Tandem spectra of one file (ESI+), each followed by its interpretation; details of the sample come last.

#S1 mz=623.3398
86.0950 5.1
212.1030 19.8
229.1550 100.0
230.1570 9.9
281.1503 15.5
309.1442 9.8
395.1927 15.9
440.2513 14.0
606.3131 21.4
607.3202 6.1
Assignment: Ion C29H47N6O9+, likely [M+H]+ of C29H46N6O9; structure open. Observed at 173 s.

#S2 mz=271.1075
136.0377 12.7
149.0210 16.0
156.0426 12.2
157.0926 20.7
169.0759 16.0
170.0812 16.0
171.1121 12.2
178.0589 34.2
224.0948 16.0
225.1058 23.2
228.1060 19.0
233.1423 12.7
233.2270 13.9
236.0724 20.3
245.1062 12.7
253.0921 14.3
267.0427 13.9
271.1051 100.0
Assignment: Ion formula probably C15H15N2O3+. Observed at 188 s.

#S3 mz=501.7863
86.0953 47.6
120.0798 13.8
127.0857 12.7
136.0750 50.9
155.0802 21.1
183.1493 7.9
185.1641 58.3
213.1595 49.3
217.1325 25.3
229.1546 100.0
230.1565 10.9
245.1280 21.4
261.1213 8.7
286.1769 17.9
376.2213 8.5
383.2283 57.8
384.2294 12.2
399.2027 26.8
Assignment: Low-mass fragments fit 136.0750 C8H10NO+, 127.0857 C6H11N2O+, 120.0798 C8H10N+. Observed at 170 s.

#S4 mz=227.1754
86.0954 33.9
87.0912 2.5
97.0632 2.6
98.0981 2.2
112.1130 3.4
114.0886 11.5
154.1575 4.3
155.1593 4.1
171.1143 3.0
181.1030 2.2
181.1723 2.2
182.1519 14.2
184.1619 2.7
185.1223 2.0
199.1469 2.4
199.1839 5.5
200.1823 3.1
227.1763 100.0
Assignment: Low-mass fragments fit 87.0912 C4H11N2+, 86.0954 C5H12N+. Observed at 170 s.

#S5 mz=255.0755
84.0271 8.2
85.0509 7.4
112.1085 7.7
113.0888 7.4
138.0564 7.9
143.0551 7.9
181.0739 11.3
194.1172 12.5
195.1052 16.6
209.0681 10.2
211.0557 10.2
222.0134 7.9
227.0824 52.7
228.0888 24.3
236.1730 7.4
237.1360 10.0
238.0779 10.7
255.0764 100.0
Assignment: Ion formula C14H11N2O3+; adduct and structure open. This scan alone may not settle the call. Observed at 190 s.

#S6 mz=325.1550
86.0940 5.7
103.0505 6.6 "C3H7N2O2+"
108.0440 7.3 "C6H6NO+"
116.0668 5.6
120.0797 26.1 "C8H10N+"
130.0634 7.0
132.0793 12.8 "C9H10N+"
137.0693 6.2 "C7H9N2O+"
144.0803 8.0 "C10H10N+"
178.0850 100.0 "C10H12NO2+"
179.0902 5.7
184.1360 7.6
244.1316 5.8 "C15H18NO2+"
276.1688 33.8
277.1707 5.7
310.2122 5.5
323.1611 5.3
325.1594 14.9
Assignment: Ion C19H21N2O3+, likely [M+H]+ of C19H20N2O3; structure open. This scan alone may not settle the call. Observed at 185 s.

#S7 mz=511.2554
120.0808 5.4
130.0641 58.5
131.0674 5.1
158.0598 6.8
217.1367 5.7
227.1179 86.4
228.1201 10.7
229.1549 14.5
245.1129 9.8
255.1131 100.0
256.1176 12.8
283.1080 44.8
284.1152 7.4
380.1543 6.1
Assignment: Low-mass fragments fit 130.0641 C9H8N+, 120.0808 C8H10N+. Observed at 181 s.

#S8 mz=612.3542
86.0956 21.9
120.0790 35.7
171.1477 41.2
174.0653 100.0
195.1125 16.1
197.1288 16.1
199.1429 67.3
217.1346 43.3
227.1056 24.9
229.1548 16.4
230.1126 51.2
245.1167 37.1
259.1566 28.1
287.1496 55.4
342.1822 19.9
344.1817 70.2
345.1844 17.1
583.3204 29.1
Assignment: Low-mass fragments fit 86.0956 C5H12N+. Observed at 171 s.

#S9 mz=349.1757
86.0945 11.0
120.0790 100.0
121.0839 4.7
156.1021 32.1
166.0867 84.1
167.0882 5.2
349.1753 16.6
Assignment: Ion formula C18H25N2O5+; adduct and structure open. This scan alone may not settle the call. Observed at 186 s.

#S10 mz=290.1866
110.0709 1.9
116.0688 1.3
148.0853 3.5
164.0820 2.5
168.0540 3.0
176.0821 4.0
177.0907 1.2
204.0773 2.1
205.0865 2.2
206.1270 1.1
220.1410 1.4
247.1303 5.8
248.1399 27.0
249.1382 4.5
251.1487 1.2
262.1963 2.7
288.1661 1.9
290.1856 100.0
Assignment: Ion formula probably C16H24N3O2+. This scan alone may not settle the call. Observed at 194 s.

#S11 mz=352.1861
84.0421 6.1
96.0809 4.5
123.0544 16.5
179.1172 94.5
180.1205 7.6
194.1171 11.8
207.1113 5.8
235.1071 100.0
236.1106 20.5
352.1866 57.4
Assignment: Candidate ion formulas, none certain: C17H26N3O5+ (score 0.42, explains 72%). Low-mass fragments fit 123.0544 C6H7N2O+. Observed at 191 s.

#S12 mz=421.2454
151.1223 69.6 "C9H15N2+"
152.1256 5.9
179.1184 11.0
207.1129 100.0
208.1163 9.0
215.1388 64.8 "C10H19N2O3+"
216.1412 6.0
Assignment: Ion C21H33N4O5+, likely [M+H]+ of C21H32N4O5; structure open. Class: Carboxylic acids and derivatives. Observed at 175 s.

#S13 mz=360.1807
103.0387 24.5 "C4H7O3+"
155.0722 18.7 "C11H9N+•"
156.0796 41.9 "C11H10N+"
167.0717 22.8 "C12H9N+•"
168.0791 46.1 "C12H10N+"
170.0941 15.9
182.0960 20.4 "C13H12N+"
185.0831 12.8 "C12H11NO+•"
258.1490 24.0
270.1485 61.2 "C17H20NO2+"
282.1483 43.7 "C18H20NO2+"
296.1637 23.7 "C19H22NO2+"
300.1599 71.9
301.1613 16.1
324.1590 16.5 "C20H22NO3+"
342.1701 21.6
358.2478 25.3
360.1801 100.0
Assignment: Ion C20H26NO5+, likely [M+H]+ of C20H25NO5; structure open. Observed at 190 s.

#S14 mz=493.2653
124.0764 7.8
138.0544 4.9 "C7H8NO2+"
154.1223 7.3 "C9H16NO+"
194.1170 100.0 "C11H16NO2+"
195.1204 11.1
215.1380 9.7 "C10H19N2O3+"
223.1438 58.0 "C12H19N2O2+"
224.1468 6.7
251.1410 8.7 "C18H19O+"
269.1488 14.0 "C13H21N2O4+"
279.1338 65.1
280.1382 9.7
348.1932 25.0 "C23H26NO2+"
349.1947 7.0
376.1872 30.4
377.1903 6.9
447.2612 9.9
493.2642 21.7
Assignment: Ion C24H37N4O7+, likely [M+H]+ of C24H36N4O7; structure open. Observed at 184 s.

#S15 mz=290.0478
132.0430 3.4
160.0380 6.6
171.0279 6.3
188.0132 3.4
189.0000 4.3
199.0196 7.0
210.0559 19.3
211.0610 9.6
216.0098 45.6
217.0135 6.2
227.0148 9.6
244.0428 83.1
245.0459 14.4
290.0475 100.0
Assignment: Ion formula C14H12NO4S+; adduct and structure open. This scan alone may not settle the call. Observed at 187 s.

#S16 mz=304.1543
118.0648 7.3 "C8H8N+"
128.0607 8.0
129.0651 11.5
170.0575 7.0
171.0666 13.3 "C11H9NO+•"
172.0749 8.8 "C11H10NO+"
174.0912 8.5 "C11H12NO+"
182.1044 8.6
186.0896 11.8 "C12H12NO+"
188.1440 13.4
210.1358 9.0
230.0803 100.0 "C13H12NO3+"
231.0822 7.9
234.1477 22.6 "C14H20NO2+"
258.1549 11.8
286.1451 50.7
287.1505 7.6
304.1572 36.4
Assignment: Ion formula probably C17H22NO4+. This scan alone may not settle the call. Observed at 184 s.
Possible structures (probability): Hydromorphinol, CN1CCC23c4c5ccc(O)c4OC2C(O)CCC3(O)C1C5 as [M+H]+ 0.10; CCCCOC=c1cc2c(cc1CC)=C(O)C(C(=O)O)=CN2 as [M+H]+ 0.05; CCc1cc2c(cc1=COCC(C)C)NC=C(C(=O)O)C=2O as [M+H]+ 0.04; Balfourodinium, COC1=C2CC(C(C)(C)O)[O+]=C2N(C)c2c(OC)cccc21 as [M]+ 0.03; other 0.78

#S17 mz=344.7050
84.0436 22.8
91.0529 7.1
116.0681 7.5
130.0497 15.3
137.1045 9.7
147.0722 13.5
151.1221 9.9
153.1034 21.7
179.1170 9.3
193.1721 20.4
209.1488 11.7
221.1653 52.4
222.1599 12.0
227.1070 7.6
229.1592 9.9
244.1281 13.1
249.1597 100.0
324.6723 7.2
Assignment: Low-mass fragments fit 130.0497 C5H8NO3+, 84.0436 C4H6NO+. Observed at 192 s.

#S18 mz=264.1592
86.0952 5.2 "C5H12N+"
93.0741 6.5
99.0803 17.4 "C6H11O+"
120.0797 100.0 "C8H10N+"
121.0832 7.4
130.0674 4.1
166.0865 90.5
167.0892 20.1
208.0787 4.8
219.1502 4.9
220.1361 4.5
240.0312 4.5
253.1056 4.2
Assignment: Ion C15H22NO3+, likely [M+H]+ of C15H21NO3; structure open. This scan alone may not settle the call. Observed at 196 s.
Possible structures for C15H21NO3 [M+H]+ (probability): 2-(4-methylpentanoylamino)-3-phenylpropanoic acid, CC(C)CCC(=O)NC(Cc1ccccc1)C(=O)O 0.16; Phe-C6:0, CCCCCC(=O)NC(Cc1ccccc1)C(=O)O 0.05; other 0.79

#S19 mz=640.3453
116.0698 16.4 "C5H10NO2+"
174.0647 21.8 "C9H8N3O+"
183.1484 34.5 "C10H19N2O+"
192.0770 61.4 "C11H12O3+•"
202.0602 16.5 "C10H8N3O2+"
211.1438 52.4 "C11H19N2O2+"
220.0711 49.2 "C10H10N3O3+"
221.0757 7.7
229.1544 8.9 "C11H21N2O3+"
287.1507 100.0 "C17H21NO3+•"
288.1519 10.7
315.1465 45.9
316.1490 13.9
326.2072 73.8 "C17H24N7+"
327.2128 12.6
412.1975 53.4
413.2043 12.8 "C23H29N2O5+"
525.2808 14.7
Assignment: Ion C32H46N7O7+, likely [M+H]+ of C32H45N7O7; structure open. Observed at 197 s.

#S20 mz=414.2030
130.0635 26.0 "C9H8N+"
156.0808 8.3 "C11H10N+"
168.0803 8.6 "C12H10N+"
169.0730 18.9 "C8H11NO3+•"
170.0564 9.4 "C8H10O4+•"
172.1317 19.7 "C9H18NO2+"
182.1164 18.0 "C10H16NO2+"
183.0908 8.8 "C12H11N2+"
183.1127 8.5 "C9H15N2O2+"
188.0697 19.8 "C11H10NO2+"
215.0817 13.3
299.1275 16.2 "C18H19O4+"
340.2064 7.8
368.1962 32.9 "C21H26N3O3+"
370.2121 13.1 "C21H28N3O3+"
386.2072 41.0
387.2079 11.7
414.2013 100.0 "C22H28N3O5+ (precursor)"
Assignment: Ion formula probably C22H28N3O5+. This scan alone may not settle the call. Observed at 195 s.

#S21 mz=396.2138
140.0704 13.3 "C7H10NO2+"
154.0853 18.6 "C8H12NO2+"
154.1228 31.4
185.1078 22.5
194.1173 27.2 "C11H16NO2+"
212.1191 62.2 "C15H16O+•"
213.1224 13.5
223.0882 17.2
223.1433 100.0 "C12H19N2O2+"
224.1485 15.1
229.1548 58.8
251.1373 14.2 "C13H19N2O3+"
269.1521 18.6 "C18H21O2+"
279.1331 67.4 "C14H19N2O4+"
350.2089 25.4
353.1970 41.2
394.2334 12.9
396.2173 35.4
Assignment: Ion formula probably C19H30N3O6+. This scan alone may not settle the call. Observed at 180 s.

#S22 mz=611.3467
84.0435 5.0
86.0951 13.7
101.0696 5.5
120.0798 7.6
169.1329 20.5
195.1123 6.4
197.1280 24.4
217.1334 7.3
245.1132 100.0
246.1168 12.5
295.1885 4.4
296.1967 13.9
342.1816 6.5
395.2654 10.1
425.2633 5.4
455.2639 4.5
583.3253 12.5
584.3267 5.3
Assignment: Low-mass fragments fit 169.1329 C9H17N2O+, 120.0798 C8H10N+, 84.0435 C4H6NO+. Observed at 168 s.

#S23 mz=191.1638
77.0592 25.2 "C3H9O2+"
81.0680 7.2
99.0796 33.0 "C6H11O+"
100.0833 10.8
105.0685 5.9
112.0734 7.8
115.1122 83.0
116.1173 7.2
117.0911 100.0 "C6H13O2+"
129.0719 5.6
140.0510 6.9
144.0785 13.4
164.0605 7.5
173.1013 7.2
173.1530 6.9 "C10H21O2+"
176.0905 7.5
188.1400 7.5
191.1612 10.8 "C10H23O3+ (precursor)"
Assignment: Ion C10H23O3+, likely [M+H]+ of C10H22O3; structure open. This scan alone may not settle the call. Observed at 182 s.

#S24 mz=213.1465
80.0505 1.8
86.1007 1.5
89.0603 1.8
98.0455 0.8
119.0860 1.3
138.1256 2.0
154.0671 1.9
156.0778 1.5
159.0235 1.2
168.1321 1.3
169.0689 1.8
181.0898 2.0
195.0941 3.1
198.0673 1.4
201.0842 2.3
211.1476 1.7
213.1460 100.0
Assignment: Ion formula probably C10H22NaO3+. Another ion of the same compound would help confirm this. Observed at 182 s.

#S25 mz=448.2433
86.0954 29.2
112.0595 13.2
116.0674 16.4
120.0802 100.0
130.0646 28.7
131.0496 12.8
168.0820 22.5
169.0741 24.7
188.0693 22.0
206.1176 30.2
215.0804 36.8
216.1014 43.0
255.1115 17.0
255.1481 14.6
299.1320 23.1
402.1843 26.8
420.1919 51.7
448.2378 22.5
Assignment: Low-mass fragments fit 130.0646 C9H8N+, 120.0802 C8H10N+, 86.0954 C5H12N+. Observed at 197 s.

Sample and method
Study organism: Escherichia coli
Acquired on: maXis 4G
Preparation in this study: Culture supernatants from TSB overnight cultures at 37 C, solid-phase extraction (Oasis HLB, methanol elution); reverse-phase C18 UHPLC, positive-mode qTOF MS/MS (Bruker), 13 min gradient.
Extract: solid-phase extraction, methanol eluate
Medium: tryptic soy broth
Material: culture supernatant
Data set: AMG Bloom Attack
